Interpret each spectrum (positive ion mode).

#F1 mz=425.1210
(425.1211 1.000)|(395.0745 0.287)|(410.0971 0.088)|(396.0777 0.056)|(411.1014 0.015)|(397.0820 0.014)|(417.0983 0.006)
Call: Likely Nobiletin, COc1ccc(-c2cc(=O)c3c(OC)c(OC)c(OC)c(OC)c3o2)cc1OC (C21H22O8, [M+Na]+). Elutes at 313 s.
Assigned peaks: 425.1211: C21H22NaO8+ (precursor); 410.0971: C20H19NaO8+•; 395.0745: C19H16NaO8+ loss of C2H6
Structure candidates for C21H22O8 [M+Na]+, most likely first: Nobiletin, COc1ccc(-c2cc(=O)c3c(OC)c(OC)c(OC)c(OC)c3o2)cc1OC 0.72; none of these 0.28

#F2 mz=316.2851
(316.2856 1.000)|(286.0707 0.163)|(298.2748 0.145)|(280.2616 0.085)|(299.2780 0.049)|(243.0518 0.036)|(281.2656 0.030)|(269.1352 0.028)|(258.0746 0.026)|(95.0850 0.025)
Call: C18H38NO3+; most likely C18H37NO3 as [M+H]+. No structure assigned. Elutes at 355 s.

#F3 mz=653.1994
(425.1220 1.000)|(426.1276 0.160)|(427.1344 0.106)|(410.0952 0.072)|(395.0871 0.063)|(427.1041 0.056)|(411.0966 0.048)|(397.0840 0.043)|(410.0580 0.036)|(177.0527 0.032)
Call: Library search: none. Formula candidates: C32H33N2O13+ 0.08. Elutes at 307 s.

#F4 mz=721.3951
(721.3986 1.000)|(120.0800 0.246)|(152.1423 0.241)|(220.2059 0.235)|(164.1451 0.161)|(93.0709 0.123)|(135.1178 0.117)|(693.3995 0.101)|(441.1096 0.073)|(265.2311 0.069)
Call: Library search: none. No confident formula. Neutral losses: CO to 693.3995. Elutes at 348 s.

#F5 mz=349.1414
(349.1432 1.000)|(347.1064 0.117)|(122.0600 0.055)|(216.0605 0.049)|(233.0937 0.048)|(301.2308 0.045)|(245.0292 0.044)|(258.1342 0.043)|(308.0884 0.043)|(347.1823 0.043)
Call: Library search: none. No confident formula. Fragments with one fitting formula: 122.0600 C7H8NO+. Elutes at 310 s.

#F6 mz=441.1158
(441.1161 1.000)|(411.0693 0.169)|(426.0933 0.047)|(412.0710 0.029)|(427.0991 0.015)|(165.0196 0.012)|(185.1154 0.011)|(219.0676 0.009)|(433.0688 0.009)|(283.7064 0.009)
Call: Ion formula probably C21H22NaO9+. Likely class: Flavonoids. Elutes at 337 s.
Assigned peaks: 441.1161: C21H22NaO9+ (precursor); 426.0933: C20H19NaO9+•; 411.0693: C19H16NaO9+ loss of C2H6

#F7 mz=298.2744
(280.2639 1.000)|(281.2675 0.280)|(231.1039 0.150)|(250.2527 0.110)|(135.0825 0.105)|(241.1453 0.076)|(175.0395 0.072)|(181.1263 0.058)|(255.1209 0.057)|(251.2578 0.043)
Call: C18H36NO2+; most likely C18H35NO2 as [M+H]+. No structure assigned. Elutes at 366 s.
Assigned peaks: 280.2639: C18H34NO+ loss of H2O; 250.2527: C17H32N+ loss of CH4O2
Structure candidates for C18H35NO2 [M+H]+, most likely first: 3-dehydrosphingosine, CCCCCCCCCCCCCC=CC(=O)C(N)CO 0.04; none of these 0.96

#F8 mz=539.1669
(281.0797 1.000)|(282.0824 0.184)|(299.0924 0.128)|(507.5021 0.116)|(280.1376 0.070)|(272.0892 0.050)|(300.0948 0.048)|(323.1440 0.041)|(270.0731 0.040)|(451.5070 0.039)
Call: The ion is C30H28NaO8+. This scan alone may not settle the call. Elutes at 366 s.

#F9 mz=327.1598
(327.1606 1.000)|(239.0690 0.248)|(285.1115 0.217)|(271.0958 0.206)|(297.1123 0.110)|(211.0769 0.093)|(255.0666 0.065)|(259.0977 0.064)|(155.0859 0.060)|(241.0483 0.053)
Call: The ion is C20H23O4+. This scan alone may not settle the call. Elutes at 329 s.

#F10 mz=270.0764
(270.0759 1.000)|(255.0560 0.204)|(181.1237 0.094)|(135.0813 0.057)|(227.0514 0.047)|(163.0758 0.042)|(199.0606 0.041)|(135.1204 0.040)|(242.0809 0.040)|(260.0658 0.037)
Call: Ion formula probably C15H12NO4+. This scan alone may not settle the call. Elutes at 368 s.

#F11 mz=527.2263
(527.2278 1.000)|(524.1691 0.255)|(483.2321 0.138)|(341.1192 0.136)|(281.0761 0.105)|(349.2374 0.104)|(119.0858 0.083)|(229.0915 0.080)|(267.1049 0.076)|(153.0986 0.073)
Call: Ion formula probably C27H36NaO9+. This scan alone may not settle the call. Elutes at 302 s.

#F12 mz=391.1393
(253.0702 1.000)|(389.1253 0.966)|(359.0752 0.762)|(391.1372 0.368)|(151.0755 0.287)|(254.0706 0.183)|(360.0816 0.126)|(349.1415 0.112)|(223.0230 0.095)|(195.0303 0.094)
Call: Ion formula probably C20H23O8+. This ion alone may not settle the call. Elutes at 302 s.

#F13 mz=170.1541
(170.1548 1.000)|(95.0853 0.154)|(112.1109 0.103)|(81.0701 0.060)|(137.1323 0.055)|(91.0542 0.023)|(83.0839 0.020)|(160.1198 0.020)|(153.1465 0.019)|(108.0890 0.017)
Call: The ion is C10H20NO+. Elutes at 352 s.

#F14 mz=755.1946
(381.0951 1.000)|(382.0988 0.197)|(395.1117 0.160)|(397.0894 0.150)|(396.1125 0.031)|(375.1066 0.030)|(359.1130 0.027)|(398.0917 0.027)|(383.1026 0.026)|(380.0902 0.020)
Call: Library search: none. Formula candidates: C38H36NaO15+ 0.32. Elutes at 337 s.

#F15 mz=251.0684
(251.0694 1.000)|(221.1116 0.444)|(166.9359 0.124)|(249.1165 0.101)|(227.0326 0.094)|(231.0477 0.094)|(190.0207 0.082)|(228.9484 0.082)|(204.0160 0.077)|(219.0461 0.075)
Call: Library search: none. No confident formula. Elutes at 301 s.

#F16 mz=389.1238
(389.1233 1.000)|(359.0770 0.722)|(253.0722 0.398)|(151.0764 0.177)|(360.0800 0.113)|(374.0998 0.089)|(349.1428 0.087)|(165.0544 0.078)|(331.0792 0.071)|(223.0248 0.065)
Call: C20H21O8+; most likely C20H20O8 as [M+H]+. No structure assigned. This scan alone may not settle the call. Elutes at 300 s.
Assigned peaks: 389.1233: C20H21O8+ (precursor); 374.0998: C19H18O8+•; 359.0770: C18H15O8+ loss of C2H6; 165.0544: C9H9O3+

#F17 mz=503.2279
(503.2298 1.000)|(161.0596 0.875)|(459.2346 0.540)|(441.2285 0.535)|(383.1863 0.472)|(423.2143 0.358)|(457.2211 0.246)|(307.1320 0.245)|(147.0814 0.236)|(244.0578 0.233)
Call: Ion formula probably C27H35O9+. Elutes at 314 s.
Assigned peaks: 503.2298: C27H35O9+ (precursor); 457.2211: C26H33O7+ loss of CH2O2; 441.2285: C26H33O6+ loss of CH2O3; 383.1863: C23H27O5+ loss of C4H8O4; 307.1320: C20H19O3+ loss of C7H16O6; 244.0578: C10H12O7+•; 161.0596: C10H9O2+; 147.0814: C10H11O+
Structure candidates for C27H34O9 [M+H]+, most likely first: Cyclocalamin, COC(=O)CC1OC(C)(C)C2C(=O)C(O)C3(C)C(CCC4(C)C(c5ccoc5)OC(=O)C5OC543)C12C 0.07; Isocyclocalamin, COC(=O)CC1OC(C)(C)C2C(O)C(=O)C3(C)C(CCC4(C)C(c5ccoc5)OC(=O)C5OC543)C12C 0.06; COC(=O)CC1OC(C)(C)C2CC(=O)C3(C)C(CCC4(C)C(c5ccoc5)OC(=O)C5OC543)C12CO 0.03; none of these 0.84

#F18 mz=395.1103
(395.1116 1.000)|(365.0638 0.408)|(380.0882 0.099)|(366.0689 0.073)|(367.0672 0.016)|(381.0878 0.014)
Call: Likely Tangeritin, COc1ccc(-c2cc(=O)c3c(OC)c(OC)c(OC)c(OC)c3o2)cc1 or a close isomer (C20H20O7, [M+Na]+). Likely class: Flavonoids. Elutes at 339 s.
Assigned peaks: 395.1116: C20H20NaO7+ (precursor); 380.0882: C19H17NaO7+•; 365.0638: C18H14NaO7+ loss of C2H6
Structure candidates for C20H20O7 [M+Na]+, most likely first: Tangeritin, COc1ccc(-c2cc(=O)c3c(OC)c(OC)c(OC)c(OC)c3o2)cc1 0.40; 5,6,7,8-tetramethoxy-2-(2-methoxyphenyl)chromen-4-one, COc1ccccc1-c1cc(=O)c2c(OC)c(OC)c(OC)c(OC)c2o1 0.05; Sinensetin, COc1ccc(-c2cc(=O)c3c(OC)c(OC)c(OC)cc3o2)cc1OC 0.04; none of these 0.51

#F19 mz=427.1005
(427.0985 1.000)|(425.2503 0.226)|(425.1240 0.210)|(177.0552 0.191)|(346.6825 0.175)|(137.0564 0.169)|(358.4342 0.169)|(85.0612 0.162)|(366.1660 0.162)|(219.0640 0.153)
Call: Ion formula probably C20H20NaO9+. This scan alone may not settle the call. Elutes at 355 s.

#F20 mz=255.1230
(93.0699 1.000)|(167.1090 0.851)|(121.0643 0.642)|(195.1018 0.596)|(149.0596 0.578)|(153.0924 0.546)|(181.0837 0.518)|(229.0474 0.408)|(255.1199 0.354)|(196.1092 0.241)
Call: Ion formula probably C13H19O5+. Elutes at 353 s.

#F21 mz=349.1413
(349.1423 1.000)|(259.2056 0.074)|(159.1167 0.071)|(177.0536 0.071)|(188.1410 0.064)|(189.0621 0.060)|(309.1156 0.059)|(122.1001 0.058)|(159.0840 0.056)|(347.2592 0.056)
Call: The ion is C20H22NaO4+. This ion alone may not settle the call. Elutes at 367 s.

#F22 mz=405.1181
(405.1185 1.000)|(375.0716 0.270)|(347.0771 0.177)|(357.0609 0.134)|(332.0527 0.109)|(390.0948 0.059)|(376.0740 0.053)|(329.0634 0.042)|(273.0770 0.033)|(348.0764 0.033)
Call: Tentatively 5,7-Dihydroxy-3,6,8,3',4'-pentamethoxyflavone, COc1ccc(-c2oc3c(OC)c(O)c(OC)c(O)c3c(=O)c2OC)cc1OC or a related isomer (C20H20O9, [M+H]+). Likely class: Flavonoids. Elutes at 353 s.
Assigned peaks: 405.1185: C20H21O9+ (precursor); 390.0948: C19H18O9+•; 375.0716: C18H15O9+ loss of C2H6; 357.0609: C18H13O8+ loss of C2H8O; 347.0771: C17H15O8+ loss of C3H6O; 332.0527: C16H12O8+•
Structure candidates for C20H20O9 [M+H]+, most likely first: COc1ccc(-c2oc3c(OC)c(OC)c(O)c(O)c3c(=O)c2OC)cc1OC 0.16; 5,7-Dihydroxy-3,6,8,3',4'-pentamethoxyflavone, COc1ccc(-c2oc3c(OC)c(O)c(OC)c(O)c3c(=O)c2OC)cc1OC 0.11; 3,5-dihydroxy-6,7,8,3',4'-pentamethoxyflavone, COc1ccc(-c2oc3c(OC)c(OC)c(OC)c(O)c3c(=O)c2O)cc1OC 0.04; none of these 0.69

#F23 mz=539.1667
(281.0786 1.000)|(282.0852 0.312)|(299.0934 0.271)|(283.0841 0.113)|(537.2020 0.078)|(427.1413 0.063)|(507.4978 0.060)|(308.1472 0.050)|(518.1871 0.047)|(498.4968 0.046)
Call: The ion is C30H28NaO8+. This scan alone may not settle the call. Elutes at 304 s.
Assigned peaks: 281.0786: C15H14NaO4+

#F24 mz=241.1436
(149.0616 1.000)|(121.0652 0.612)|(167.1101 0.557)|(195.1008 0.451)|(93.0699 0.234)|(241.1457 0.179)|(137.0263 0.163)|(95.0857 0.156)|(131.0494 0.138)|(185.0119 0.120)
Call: C13H21O4+; most likely C13H20O4 as [M+H]+. No structure assigned. Much of the strong signal is not assigned to this ion. Elutes at 347 s.

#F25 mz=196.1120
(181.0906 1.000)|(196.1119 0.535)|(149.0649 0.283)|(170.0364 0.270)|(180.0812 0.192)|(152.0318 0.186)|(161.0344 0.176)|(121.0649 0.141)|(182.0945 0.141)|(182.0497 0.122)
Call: The ion is C14H14N+. This scan alone may not settle the call. Much of the strong signal is not assigned to this ion. Elutes at 349 s.

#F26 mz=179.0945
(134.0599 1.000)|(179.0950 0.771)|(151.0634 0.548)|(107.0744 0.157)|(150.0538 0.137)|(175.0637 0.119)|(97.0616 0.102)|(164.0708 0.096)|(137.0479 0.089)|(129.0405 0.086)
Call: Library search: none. No confident formula. Neutral losses: C2H4 to 151.0634. Elutes at 327 s.

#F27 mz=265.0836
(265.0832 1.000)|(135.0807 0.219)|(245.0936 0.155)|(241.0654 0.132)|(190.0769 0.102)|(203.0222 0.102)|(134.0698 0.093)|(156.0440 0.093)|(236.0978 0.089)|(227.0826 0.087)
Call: The ion is C15H14NaO3+. This ion alone may not settle the call. Elutes at 362 s.

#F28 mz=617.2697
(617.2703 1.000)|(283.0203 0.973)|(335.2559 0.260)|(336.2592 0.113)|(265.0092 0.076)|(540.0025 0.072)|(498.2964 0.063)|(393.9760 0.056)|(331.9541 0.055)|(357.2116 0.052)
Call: A weak lead: LPI 18:3, C27H47O12P, [M+Na]+. Elutes at 367 s.
Assigned peaks: 617.2703: C27H47NaO12P+ (precursor); 357.2116: C15H33O9+; 335.2559: C19H36NaO3+; 265.0092: C6H11NaO8P+

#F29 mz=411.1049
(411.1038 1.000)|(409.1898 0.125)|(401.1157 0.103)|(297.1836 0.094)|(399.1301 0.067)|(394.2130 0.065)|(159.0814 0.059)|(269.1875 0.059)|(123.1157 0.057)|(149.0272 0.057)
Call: Ion formula probably C20H20NaO8+. This scan alone may not settle the call. Elutes at 354 s.

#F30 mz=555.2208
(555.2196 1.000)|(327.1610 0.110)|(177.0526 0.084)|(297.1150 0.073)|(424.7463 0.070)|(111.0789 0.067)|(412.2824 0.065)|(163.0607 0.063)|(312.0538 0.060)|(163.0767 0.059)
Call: Ion formula probably C28H36NaO10+. This scan alone may not settle the call. Elutes at 301 s.

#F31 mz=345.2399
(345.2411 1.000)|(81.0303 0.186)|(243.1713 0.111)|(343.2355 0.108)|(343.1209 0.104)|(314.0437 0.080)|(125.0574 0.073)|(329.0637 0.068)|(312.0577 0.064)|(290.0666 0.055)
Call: Ion formula probably C20H34NaO3+. This scan alone may not settle the call. Elutes at 366 s.

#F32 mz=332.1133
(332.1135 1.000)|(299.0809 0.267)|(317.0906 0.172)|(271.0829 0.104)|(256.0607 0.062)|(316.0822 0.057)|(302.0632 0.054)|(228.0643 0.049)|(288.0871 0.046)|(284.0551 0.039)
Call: C17H18NO6+; most likely C17H17NO6 as [M+H]+. No structure assigned. Likely class: Quinolines and derivatives. Elutes at 331 s.
Assigned peaks: 332.1135: C17H18NO6+ (precursor); 317.0906: C16H15NO6+•; 316.0822: C16H14NO6+ loss of CH4; 288.0871: C15H14NO5+ loss of C2H4O; 284.0551: C15H10NO5+ loss of C2H8O; 271.0829: C15H13NO4+•; 256.0607: C14H10NO4+ loss of C3H8O2

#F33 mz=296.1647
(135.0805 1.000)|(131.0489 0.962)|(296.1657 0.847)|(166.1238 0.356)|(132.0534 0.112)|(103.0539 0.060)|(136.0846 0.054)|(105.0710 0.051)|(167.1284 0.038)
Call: Ion formula probably C19H22NO2+. This scan alone may not settle the call. Elutes at 342 s.
Assigned peaks: 296.1657: C19H22NO2+ (precursor); 135.0805: C9H11O+ loss of C10H11NO; 131.0489: C9H7O+ loss of C10H15NO; 103.0539: C8H7+ loss of C11H15NO2

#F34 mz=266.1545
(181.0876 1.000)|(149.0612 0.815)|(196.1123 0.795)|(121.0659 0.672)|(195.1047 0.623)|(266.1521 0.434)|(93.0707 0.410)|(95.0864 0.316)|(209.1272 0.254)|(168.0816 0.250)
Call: Ion formula probably C18H20NO+. Elutes at 348 s.

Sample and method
Sample origin: Citrus sinensis
Acquired on: maXis 4G
Preparation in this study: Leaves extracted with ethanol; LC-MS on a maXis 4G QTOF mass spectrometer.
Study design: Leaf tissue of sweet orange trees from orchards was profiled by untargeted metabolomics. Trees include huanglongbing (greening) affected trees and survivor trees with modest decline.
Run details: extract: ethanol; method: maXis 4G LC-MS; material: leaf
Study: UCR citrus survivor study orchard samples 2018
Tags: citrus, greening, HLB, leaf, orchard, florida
